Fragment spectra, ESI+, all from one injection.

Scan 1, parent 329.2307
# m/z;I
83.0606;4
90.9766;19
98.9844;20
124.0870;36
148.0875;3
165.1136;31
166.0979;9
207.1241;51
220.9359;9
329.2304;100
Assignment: Composition C16H34NaO5+; not identified further. This ion alone may not settle the call. Eluted at 571 s.

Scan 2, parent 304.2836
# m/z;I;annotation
88.0758;10;C4H10NO+
90.9765;2;
113.0597;2;C6H9O2+
118.0861;2;C5H12NO2+
122.0813;7;C4H12NO3+
168.9660;2;
209.1539;2;
256.2635;32;C16H34NO+ (CH4O2 lost)
257.2667;12;
304.2841;100;C17H38NO3+ precursor
Assignment: Tentatively N,N-bis(2-hydroxyethyl)tridecan-1-amine oxide, CCCCCCCCCCCCC[N+]([O-])(CCO)CCO or a related isomer (C17H37NO3, [M+H]+). Class: Organonitrogen compounds. Confidence 0.65. Eluted at 558 s.
Candidates for C17H37NO3 [M+H]+, with the chance of each: N,N-bis(2-hydroxyethyl)tridecan-1-amine oxide, CCCCCCCCCCCCC[N+]([O-])(CCO)CCO, p=65%; not listed, p=35%

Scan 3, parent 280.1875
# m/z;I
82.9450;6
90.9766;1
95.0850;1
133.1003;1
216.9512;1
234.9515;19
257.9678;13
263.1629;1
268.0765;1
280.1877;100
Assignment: Composition C14H27NNaO3+; not identified further. This ion alone may not settle the call. Eluted at 544 s.

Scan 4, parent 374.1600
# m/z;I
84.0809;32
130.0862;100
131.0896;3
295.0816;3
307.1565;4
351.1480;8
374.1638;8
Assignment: Formula candidates: C20H24NO6+, score 0.82. Under C20H24NO6+: assigned ions: 130.0862 C6H12NO2+, 84.0809 C5H10N+. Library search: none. Eluted at 544 s.

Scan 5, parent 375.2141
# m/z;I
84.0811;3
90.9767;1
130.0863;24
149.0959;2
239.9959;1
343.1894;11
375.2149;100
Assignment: Losses from the precursor: CH4O to 343.1894. Fragments with one fitting formula: 84.0811 C5H10N+. No formula scored well. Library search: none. Eluted at 553 s.

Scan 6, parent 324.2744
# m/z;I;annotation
87.0440;16;C4H7O2+
89.0598;95;C4H9O2+
107.0700;5;C4H11O3+
123.1167;11;C9H15+
133.0860;57;C6H13O3+
151.0967;8;C6H15O4+
177.1125;5;C8H17O4+
195.1229;100;C8H19O5+
196.1256;8;
307.2461;18;C16H35O5+ (NH3 lost)
Assignment: [M+NH4]+ of C16H34O5, probably CCCCCCCCOCCOCCOCCOCCO. Confidence 0.71. Eluted at 570 s.
Candidates for C16H34O5 [M+NH4]+, with the chance of each: CCCCCCCCOCCOCCOCCOCCO, p=71%; not listed, p=29%

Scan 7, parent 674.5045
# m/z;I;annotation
99.0801;4;
101.0961;3;
115.0754;14;C6H11O2+
117.0911;100;C6H13O2+
118.0945;7;
175.1331;39;C9H19O3+
176.1372;4;
233.1749;16;C12H25O4+
447.3460;8;
Assignment: [M+NH4]+ of C33H68O12, probably PPG (11), CC(O)COC(C)COC(C)COC(C)COC(C)COC(C)COC(C)COC(C)COC(C)COC(C)COC(C)CO. Confidence 0.71. Eluted at 570 s.
Candidates for C33H68O12 [M+NH4]+, with the chance of each: PPG (11), CC(O)COC(C)COC(C)COC(C)COC(C)COC(C)COC(C)COC(C)COC(C)COC(C)COC(C)CO, p=71%; not listed, p=29%

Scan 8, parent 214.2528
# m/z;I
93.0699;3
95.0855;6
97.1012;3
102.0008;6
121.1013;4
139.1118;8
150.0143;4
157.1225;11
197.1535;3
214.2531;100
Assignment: Best ion formula, uncertain: C14H32N+. A better scan would help confirm this. Eluted at 568 s.

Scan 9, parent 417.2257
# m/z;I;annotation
90.9766;5;
219.2533;3;
292.1233;3;
303.2521;3;
303.7907;3;
357.2039;88;C20H30NaO4+ (C2H4O2 lost)
358.2080;26;
417.2253;100;C22H34NaO6+ precursor
Assignment: Best ion formula, uncertain: C22H34NaO6+. A better scan would help confirm this. Confidence 0.73. Eluted at 554 s.

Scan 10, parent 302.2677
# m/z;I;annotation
90.9766;14;
93.0700;4;C7H9+
102.0549;16;C4H8NO2+
116.0706;41;C5H10NO2+
121.1011;5;C9H13+
135.1168;14;C10H15+
261.1843;8;
285.1508;6;
285.1832;5;
302.2688;100;C17H36NO3+ precursor
Assignment: Tentatively CCCCCCCCCCCCCNC(C(=O)O)C(C)O or a related isomer (C17H35NO3, [M+H]+). A better scan would help confirm this. Confidence 0.65. Eluted at 564 s.
Candidates for C17H35NO3 [M+H]+, with the chance of each: CCCCCCCCCCCCCNC(C(=O)O)C(C)O, p=65%; not listed, p=35%

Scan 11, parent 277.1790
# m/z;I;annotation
165.0910;16;C10H13O2+
179.1067;14;C11H15O2+ (C6H10O lost)
213.9229;20;
217.1228;8;C14H17O2+ (C3H8O lost)
231.1382;23;C15H19O2+ (C2H6O lost)
235.1694;100;C15H23O2+ (C2H2O lost)
236.1729;19;
241.1223;10;
259.1327;21;
277.1788;67;C17H25O3+ precursor
Assignment: Likely formula C17H24O3 ([M+H]+, ion C17H25O3+). Confidence 0.79. Eluted at 545 s.
Candidates for C17H24O3 [M+H]+, with the chance of each: 4-(2,6-dimethoxy-4-pentylphenyl)but-3-en-2-one, CCCCCc1cc(OC)c(C=CC(C)=O)c(OC)c1, p=14%; not listed, p=86%

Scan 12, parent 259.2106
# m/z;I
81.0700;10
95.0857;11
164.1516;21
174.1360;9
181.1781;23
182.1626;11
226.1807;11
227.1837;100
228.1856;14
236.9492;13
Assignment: Losses from the precursor: CH4O to 227.1837. No formula scored well. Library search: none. Eluted at 548 s.

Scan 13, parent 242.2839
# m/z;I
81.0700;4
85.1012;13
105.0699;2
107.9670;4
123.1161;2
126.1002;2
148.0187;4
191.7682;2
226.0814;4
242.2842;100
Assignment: Composition C16H36N+; not identified further. Eluted at 565 s.

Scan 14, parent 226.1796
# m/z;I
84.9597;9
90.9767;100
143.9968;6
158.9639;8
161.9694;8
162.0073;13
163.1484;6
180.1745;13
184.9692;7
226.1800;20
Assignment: Best ion formula, uncertain: C13H24NO2+. A better scan would help confirm this. Much of the strong signal is not assigned to this ion. Eluted at 547 s.

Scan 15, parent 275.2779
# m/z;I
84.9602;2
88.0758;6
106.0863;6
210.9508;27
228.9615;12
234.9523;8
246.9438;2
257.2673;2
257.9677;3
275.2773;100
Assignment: No formula scored well. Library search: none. Eluted at 551 s.

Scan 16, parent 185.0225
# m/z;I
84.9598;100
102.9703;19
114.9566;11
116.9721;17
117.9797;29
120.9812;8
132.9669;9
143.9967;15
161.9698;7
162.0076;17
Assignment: Likely inorganic or metal-containing ion. Confidence 0.80. Eluted at 549 s.

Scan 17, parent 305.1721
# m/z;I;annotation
90.9771;7;
95.0853;4;C7H11+
119.0853;6;C9H11+
135.0798;6;C9H11O+
145.1015;6;C11H13+
199.1457;5;
201.1252;6;C12H18NaO+
238.2643;6;
246.2718;5;
305.1716;100;C16H26NaO4+ precursor
Assignment: Best ion formula, uncertain: C16H26NaO4+. Confidence 0.52. Eluted at 569 s.

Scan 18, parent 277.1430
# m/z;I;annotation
165.0907;53;C10H13O2+
213.9228;100;
217.1224;31;C14H17O2+ (C2H4O2 lost)
230.9567;33;
231.1380;94;C15H19O2+ (CH2O2 lost)
232.1417;33;
235.1701;66;
241.1222;32;C16H17O2+ (2 H2O lost)
259.1322;85;C16H19O3+ (H2O lost)
277.1428;38;C16H21O4+ precursor
Assignment: Best ion formula, uncertain: C16H21O4+. Confidence 0.79. Eluted at 547 s.

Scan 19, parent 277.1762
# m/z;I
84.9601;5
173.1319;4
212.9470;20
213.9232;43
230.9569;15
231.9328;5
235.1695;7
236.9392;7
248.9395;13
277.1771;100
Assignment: Best ion formula, uncertain: C15H26NaO3+. A better scan would help confirm this. Eluted at 556 s.

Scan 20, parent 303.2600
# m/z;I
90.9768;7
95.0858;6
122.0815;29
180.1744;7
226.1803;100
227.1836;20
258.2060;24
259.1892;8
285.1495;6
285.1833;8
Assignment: Fragments with one fitting formula: 95.0858 C7H11+. No formula scored well. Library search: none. Eluted at 549 s.

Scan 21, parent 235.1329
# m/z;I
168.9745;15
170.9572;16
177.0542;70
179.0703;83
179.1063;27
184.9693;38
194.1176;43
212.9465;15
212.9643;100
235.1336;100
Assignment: Likely formula C14H18O3 ([M+H]+, ion C14H19O3+). Eluted at 566 s.

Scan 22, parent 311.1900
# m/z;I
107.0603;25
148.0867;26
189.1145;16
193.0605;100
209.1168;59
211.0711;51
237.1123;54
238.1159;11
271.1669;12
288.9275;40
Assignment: Fragments with one fitting formula: 148.0867 C8H10N3+, 107.0603 C6H7N2+. No formula scored well. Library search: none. Eluted at 559 s.

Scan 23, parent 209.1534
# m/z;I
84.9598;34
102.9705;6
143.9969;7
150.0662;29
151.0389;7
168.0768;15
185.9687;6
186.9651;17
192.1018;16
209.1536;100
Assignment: Composition C13H21O2+; not identified further. A better scan would help confirm this. Eluted at 548 s.

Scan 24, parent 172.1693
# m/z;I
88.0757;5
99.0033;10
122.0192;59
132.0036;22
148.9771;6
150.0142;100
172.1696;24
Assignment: Composition C10H22NO+; not identified further. Much of the strong signal is not assigned to this ion. Eluted at 543 s.

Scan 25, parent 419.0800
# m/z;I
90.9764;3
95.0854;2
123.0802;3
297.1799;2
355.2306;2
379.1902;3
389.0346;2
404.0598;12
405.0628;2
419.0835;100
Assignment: Fragments with one fitting formula: 95.0854 C7H11+. Formula candidates: C20H21O6P2+, score 0.16. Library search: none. Eluted at 570 s.

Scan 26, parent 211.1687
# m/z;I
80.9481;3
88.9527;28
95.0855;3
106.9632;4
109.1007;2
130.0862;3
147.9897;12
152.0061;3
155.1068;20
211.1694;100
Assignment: Likely formula C13H22O2 ([M+H]+, ion C13H23O2+). Eluted at 556 s.

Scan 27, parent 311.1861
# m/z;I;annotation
148.0874;4;
153.0548;8;C8H9O3+
193.0609;8;
209.1174;100;C12H17O3+
210.1206;16;
230.1397;7;
237.1122;82;C13H17O4+ (C4H10O lost)
238.1149;15;
255.1221;14;C13H19O5+ (C4H8 lost)
288.9273;22;
Assignment: Best ion formula, uncertain: C17H27O5+. Confidence 0.58. Eluted at 553 s.

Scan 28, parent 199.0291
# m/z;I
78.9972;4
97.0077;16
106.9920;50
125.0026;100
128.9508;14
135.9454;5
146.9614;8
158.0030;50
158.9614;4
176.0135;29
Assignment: Probably not a sample metabolite as such: iron adduct ion, FeC7H13NO2+. A better scan would help confirm this. Confidence 0.95. Eluted at 557 s.

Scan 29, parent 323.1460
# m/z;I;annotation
87.0443;16;C4H7O2+
97.1005;2;C7H13+
109.0641;2;C7H9O+
123.0801;3;C8H11O+
155.1064;3;C9H15O2+
213.7866;2;
232.9296;4;
251.1254;5;C12H20NaO4+ (C3H4O2 lost)
276.9055;2;
323.1465;100;C15H24NaO6+ precursor
Assignment: Best ion formula, uncertain: C15H24NaO6+. Confidence 0.52. Eluted at 554 s.
Candidates for C15H24O6 [M+Na]+, with the chance of each: 2-[2-(2-prop-2-enoyloxypropoxy)propoxy]propyl prop-2-enoate, C=CC(=O)OCC(C)OCC(C)OCC(C)OC(=O)C=C, p=12%; not listed, p=88%

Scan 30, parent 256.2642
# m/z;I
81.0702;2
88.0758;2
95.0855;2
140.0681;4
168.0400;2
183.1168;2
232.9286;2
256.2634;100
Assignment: Composition C16H34NO+; not identified further. A better scan would help confirm this. Eluted at 564 s.

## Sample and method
Source given for the study: environmental samples
Mass spectrometer: Q Exactive
Study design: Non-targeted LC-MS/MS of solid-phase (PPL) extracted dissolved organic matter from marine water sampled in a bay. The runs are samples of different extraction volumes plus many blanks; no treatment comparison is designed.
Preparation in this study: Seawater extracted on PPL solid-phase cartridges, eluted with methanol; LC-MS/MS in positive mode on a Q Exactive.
Material: seawater dissolved organic matter
Extract: PPL solid-phase extraction
Method: positive mode
Project: Marine DOM Hawaii K-Bay Survey
